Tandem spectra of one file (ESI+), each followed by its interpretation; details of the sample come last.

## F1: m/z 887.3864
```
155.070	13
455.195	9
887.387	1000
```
Best ion formula, uncertain: C40H64NaO20+. A better scan would help confirm this. Estimated probability 0.70. Observed at 328 s.
Peaks:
455.195 = C22H31O10+
887.387 = C40H64NaO20+ precursor

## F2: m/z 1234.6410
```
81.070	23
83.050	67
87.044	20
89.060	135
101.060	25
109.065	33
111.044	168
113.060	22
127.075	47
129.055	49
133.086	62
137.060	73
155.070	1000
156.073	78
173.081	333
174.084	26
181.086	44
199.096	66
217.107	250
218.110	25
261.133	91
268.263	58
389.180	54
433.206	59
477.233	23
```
Best ion formula, uncertain: C56H100NO28+. Another ion of the same compound would help confirm this. Estimated probability 0.54. Observed at 326 s.
Peaks:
83.050 = C5H7O+
89.060 = C4H9O2+
111.044 = C6H7O2+
127.075 = C7H11O2+
129.055 = C6H9O3+
137.060 = C8H9O2+
181.086 = C10H13O3+
199.096 = C10H15O4+
217.107 = C10H17O5+
261.133 = C12H21O6+
268.263 = C17H34NO+
389.180 = C18H29O9+
433.206 = C20H33O10+

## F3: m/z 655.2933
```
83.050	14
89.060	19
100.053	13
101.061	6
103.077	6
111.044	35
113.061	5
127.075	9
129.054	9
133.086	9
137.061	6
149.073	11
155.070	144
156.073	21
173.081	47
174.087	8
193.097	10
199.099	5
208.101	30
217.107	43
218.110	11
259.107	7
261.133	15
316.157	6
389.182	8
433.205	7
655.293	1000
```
Ion C30H48NaO14+, likely [M+Na]+ of C30H48O14; structure open. Another ion of the same compound would help confirm this. Estimated probability 0.87. Observed at 325 s.
Peaks:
83.050 = C5H7O+
89.060 = C4H9O2+
101.061 = C5H9O2+
103.077 = C5H11O2+
111.044 = C6H7O2+
127.075 = C7H11O2+
129.054 = C6H9O3+
655.293 = C30H48NaO14+ precursor

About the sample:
Species: Homo sapiens
Instrument: Q Exactive
Study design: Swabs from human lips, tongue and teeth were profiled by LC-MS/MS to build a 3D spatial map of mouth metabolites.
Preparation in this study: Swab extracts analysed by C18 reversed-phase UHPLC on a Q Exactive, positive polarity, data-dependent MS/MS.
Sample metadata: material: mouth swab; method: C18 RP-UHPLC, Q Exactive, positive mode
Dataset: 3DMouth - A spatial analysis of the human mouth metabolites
Tags: Human, Swab, Mouth, Teeth
